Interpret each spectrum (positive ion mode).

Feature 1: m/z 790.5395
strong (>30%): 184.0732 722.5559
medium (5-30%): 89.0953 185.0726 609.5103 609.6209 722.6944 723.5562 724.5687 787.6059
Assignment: Ion formula probably C45H77NO8P+. RT = 10.9 min

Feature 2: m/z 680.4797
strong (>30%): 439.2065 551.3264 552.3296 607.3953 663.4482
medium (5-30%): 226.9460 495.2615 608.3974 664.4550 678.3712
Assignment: Ion formula probably C42H67NO4P+. The call may need more than this one scan. Much of the strong signal is not assigned to this ion. RT = 11.0 min

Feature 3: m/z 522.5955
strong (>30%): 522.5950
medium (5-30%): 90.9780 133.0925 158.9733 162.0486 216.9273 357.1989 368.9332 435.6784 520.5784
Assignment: Ion formula probably C36H76N+. Much of the strong signal is not assigned to this ion. RT = 11.5 min

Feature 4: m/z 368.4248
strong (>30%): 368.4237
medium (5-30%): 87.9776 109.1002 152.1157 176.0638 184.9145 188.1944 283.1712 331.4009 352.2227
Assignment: Ion formula probably C25H54N+. RT = 11.6 min

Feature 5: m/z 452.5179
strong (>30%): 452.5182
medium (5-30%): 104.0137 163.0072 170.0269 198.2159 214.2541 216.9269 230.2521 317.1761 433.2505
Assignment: Ion formula probably C31H66N+. RT = 11.6 min

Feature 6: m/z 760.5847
strong (>30%): 184.0726
medium (5-30%): 162.9960 185.0770 216.9268 221.1377 233.0251 326.9003 419.3163 552.4995 [C34H66NO4+] 760.5751
Assignment: Probably PC 34:1, C42H82NO8P, as [M+H]+. RT = 11.7 min

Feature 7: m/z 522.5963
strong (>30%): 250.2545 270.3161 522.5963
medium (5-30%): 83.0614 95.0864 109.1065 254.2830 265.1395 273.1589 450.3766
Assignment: Ion formula probably C36H76N+. RT = 11.9 min

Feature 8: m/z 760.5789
strong (>30%): 184.0718
medium (5-30%): 185.0765 186.0810 199.0388 [C12H7O3+] 257.1528 468.0619 496.3282 497.8351 552.4928 589.6948
Assignment: Ion formula probably C42H83NO8P+. RT = 12.0 min

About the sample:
Species: Homo sapiens
MS platform: maXis
Preparation in this study: Sputum thawed, extracted with ethyl acetate/methanol or ethanol, diluted in methanol with ampicillin standard; UPLC Kinetex C18 column, 0.1% formic acid water/acetonitrile gradient, Bruker maXis impact qTOF.
Method: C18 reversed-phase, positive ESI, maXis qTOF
Material: sputum
Project: Cross Sectional CF Sputum Samples
Tags: cystic fibrosis, sputum
